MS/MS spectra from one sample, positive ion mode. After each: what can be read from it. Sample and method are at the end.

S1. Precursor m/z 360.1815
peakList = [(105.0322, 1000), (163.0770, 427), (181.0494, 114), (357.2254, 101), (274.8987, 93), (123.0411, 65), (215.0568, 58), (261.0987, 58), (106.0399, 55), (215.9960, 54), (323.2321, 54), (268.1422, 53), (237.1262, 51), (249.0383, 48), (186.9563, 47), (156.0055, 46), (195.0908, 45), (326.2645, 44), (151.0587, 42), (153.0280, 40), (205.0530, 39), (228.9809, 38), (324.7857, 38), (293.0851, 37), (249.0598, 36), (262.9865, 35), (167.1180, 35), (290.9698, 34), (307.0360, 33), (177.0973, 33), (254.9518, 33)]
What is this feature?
Ion formula probably C20H26NO5+. A better scan would help confirm this. Eluted at 169 s.
Peak formulas, by exact mass: 105.0322 C7H5O+ | 151.0587 C5H11O5+ | 181.0494 C9H9O4+ | 237.1262 C17H17O+

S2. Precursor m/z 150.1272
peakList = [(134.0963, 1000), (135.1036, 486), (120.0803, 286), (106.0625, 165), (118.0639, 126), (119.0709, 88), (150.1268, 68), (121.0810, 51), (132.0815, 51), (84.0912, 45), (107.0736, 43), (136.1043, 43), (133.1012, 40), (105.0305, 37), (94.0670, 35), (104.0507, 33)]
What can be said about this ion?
Composition C10H16N+; not identified further. A better scan would help confirm this. Eluted at 176 s.
Peak formulas, by exact mass: 120.0803 C8H10N+ loss of C2H6 | 134.0963 C9H12N+ loss of CH4 | 135.1036 C9H13N+• | 150.1268 precursor

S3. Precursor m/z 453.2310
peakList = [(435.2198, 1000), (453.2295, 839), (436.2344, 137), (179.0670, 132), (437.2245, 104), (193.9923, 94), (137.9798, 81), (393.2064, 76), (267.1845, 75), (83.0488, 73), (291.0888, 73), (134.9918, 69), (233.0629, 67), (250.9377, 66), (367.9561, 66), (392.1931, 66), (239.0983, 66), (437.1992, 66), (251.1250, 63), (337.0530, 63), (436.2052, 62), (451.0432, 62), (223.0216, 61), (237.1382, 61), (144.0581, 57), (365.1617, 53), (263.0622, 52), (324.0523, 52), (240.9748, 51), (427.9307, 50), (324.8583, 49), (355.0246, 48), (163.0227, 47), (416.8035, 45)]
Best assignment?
Precursor loses H2O to 435.2198. Ranked ion formulas (unconfirmed): C19H34N4NaO7+, score 0.22. Eluted at 189 s.

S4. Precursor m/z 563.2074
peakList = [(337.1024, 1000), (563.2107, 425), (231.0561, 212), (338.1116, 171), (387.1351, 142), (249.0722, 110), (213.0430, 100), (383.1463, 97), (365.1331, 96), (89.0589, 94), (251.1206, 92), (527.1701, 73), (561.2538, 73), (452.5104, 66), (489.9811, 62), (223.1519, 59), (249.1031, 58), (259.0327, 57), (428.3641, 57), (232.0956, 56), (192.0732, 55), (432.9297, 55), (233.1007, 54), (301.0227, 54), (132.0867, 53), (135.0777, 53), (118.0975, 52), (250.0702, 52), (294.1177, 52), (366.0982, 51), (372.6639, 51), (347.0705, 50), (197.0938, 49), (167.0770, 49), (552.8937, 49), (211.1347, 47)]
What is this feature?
By mass alone: 118.0975 C4H12N3O+, 89.0589 C4H9O2+. Eluted at 210 s.

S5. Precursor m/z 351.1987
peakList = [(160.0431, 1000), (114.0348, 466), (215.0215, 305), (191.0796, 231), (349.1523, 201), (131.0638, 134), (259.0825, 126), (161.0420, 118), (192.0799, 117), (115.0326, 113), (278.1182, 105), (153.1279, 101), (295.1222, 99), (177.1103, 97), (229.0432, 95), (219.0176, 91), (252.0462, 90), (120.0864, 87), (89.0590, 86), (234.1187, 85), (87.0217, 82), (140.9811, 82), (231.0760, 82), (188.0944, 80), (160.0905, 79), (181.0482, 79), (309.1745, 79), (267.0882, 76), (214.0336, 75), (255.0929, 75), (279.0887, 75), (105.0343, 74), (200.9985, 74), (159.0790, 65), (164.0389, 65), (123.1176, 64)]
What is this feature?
Ion formula probably C15H28N4NaO4+. This ion alone may not settle the call. Much of the strong signal is not assigned to this ion. Eluted at 224 s.

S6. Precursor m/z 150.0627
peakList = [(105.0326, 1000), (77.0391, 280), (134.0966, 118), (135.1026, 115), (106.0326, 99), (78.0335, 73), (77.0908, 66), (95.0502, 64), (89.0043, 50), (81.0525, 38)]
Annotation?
Unassigned. Eluted at 243 s.

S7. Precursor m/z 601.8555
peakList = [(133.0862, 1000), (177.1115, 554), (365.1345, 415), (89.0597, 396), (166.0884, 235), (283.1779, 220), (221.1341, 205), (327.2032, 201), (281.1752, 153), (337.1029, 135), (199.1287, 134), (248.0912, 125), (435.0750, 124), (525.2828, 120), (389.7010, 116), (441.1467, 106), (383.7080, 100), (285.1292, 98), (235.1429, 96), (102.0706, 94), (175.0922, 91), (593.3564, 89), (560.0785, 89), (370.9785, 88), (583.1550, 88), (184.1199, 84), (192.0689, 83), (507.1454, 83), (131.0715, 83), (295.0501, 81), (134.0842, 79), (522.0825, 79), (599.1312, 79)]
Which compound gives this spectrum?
By mass alone: 133.0862 C6H13O3+, 89.0597 C4H9O2+. Often a marker: 133.0862 (polyethylene glycol unit), 89.0597 (polyethylene glycol unit); isomers are possible. Eluted at 252 s.

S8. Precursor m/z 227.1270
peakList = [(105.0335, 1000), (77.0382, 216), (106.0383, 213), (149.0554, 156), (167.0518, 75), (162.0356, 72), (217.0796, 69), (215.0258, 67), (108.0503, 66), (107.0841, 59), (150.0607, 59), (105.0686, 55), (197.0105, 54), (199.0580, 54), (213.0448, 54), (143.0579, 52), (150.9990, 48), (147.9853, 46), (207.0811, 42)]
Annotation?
Ion formula probably C12H19O4+. Eluted at 252 s.
Peak formulas, by exact mass: 77.0382 C6H5+ | 105.0335 C7H5O+

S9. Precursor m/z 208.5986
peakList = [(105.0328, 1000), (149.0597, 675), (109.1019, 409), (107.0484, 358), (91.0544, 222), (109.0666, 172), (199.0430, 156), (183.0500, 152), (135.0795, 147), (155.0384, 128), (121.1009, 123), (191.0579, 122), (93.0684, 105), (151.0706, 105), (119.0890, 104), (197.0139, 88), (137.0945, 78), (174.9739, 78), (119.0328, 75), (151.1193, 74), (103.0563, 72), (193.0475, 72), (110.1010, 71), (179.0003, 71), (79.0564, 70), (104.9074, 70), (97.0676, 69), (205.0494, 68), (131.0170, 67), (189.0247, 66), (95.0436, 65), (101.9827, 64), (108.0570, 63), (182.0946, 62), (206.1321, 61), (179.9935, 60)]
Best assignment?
No confident match or formula. Eluted at 263 s.

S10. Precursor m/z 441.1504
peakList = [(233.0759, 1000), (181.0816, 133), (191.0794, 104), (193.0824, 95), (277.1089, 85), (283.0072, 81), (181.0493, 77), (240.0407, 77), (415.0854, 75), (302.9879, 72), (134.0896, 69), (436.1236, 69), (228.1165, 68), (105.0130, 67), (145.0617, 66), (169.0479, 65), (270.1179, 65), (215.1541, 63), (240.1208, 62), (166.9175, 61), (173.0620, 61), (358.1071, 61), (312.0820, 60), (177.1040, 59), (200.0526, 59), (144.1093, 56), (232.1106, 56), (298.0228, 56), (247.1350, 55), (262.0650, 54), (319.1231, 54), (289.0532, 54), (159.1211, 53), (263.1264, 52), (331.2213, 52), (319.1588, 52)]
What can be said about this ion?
Ion formula probably C22H26NaO8+. A better scan would help confirm this. Much of the strong signal is not assigned to this ion. Eluted at 267 s.

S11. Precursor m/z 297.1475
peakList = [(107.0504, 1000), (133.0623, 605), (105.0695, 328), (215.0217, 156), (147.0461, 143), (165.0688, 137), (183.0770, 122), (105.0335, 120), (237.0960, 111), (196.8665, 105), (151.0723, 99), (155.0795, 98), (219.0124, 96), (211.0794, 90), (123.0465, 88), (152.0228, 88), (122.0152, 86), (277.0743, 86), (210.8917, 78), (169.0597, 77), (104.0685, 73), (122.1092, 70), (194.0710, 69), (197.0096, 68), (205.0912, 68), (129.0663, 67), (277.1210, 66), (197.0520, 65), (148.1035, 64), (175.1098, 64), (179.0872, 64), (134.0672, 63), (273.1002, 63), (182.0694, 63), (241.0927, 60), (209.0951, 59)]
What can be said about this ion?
Composition C19H21O3+; not identified further. Eluted at 274 s.

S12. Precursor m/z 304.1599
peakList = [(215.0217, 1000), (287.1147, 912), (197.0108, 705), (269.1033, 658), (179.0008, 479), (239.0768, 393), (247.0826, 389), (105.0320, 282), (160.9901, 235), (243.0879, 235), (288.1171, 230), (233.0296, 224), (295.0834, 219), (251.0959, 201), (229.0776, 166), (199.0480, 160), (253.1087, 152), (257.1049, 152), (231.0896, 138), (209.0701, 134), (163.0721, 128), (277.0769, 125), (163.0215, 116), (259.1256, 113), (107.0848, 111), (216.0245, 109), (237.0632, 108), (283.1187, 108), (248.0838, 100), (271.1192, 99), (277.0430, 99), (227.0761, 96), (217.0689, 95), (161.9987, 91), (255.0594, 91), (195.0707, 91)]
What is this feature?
No annotation. Eluted at 296 s.

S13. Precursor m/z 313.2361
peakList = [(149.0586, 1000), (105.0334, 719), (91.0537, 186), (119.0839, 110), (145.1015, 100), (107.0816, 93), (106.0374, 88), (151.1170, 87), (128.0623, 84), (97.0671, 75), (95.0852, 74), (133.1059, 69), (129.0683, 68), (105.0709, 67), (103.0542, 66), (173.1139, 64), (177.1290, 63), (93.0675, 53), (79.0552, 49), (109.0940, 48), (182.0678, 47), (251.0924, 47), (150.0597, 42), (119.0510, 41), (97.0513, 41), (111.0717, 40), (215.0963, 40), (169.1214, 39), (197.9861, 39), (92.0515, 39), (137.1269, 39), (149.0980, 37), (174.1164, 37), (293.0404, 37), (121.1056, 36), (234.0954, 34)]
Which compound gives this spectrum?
Ion formula probably C18H33O4+. Eluted at 299 s.
Peak formulas, by exact mass: 91.0537 C7H7+ | 95.0852 C7H11+ | 103.0542 C8H7+ | 105.0334 C7H5O+ | 145.1015 C11H13+ | 149.0586 C9H9O2+

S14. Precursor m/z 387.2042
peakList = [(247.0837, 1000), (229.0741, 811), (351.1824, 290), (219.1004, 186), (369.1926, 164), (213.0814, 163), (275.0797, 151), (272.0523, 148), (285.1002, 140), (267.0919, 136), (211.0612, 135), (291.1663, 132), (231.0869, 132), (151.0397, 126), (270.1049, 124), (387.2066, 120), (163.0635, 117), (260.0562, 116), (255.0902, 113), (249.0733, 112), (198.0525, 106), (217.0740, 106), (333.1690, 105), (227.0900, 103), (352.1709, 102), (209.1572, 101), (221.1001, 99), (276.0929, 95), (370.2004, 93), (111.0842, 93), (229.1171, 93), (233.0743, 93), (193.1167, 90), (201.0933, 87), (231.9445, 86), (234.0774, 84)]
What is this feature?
Precursor loses H2O to 369.1926, 2 H2O to 351.1824. Eluted at 314 s.

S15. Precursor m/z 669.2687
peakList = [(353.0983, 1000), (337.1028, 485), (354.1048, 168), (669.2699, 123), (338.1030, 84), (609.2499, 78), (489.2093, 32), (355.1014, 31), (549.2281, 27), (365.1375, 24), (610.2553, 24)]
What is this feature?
Ion formula probably C30H46NaO15+. Eluted at 331 s.
Peak formulas, by exact mass: 609.2499 C28H42NaO13+ loss of C2H4O2 | 669.2699 precursor

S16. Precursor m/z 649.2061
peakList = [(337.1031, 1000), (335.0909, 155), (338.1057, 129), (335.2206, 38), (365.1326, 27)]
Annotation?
Ranked ion formulas (unconfirmed): C26H37N2O17+, score 0.32. Eluted at 353 s.

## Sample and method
Organism or sample type: Homo sapiens
Acquired on: maXis
Study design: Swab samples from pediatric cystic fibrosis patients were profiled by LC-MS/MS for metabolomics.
Method: maXis LC-MS/MS
Clinical group: pediatric cystic fibrosis
Dataset: Pediatric CF samples
Accession: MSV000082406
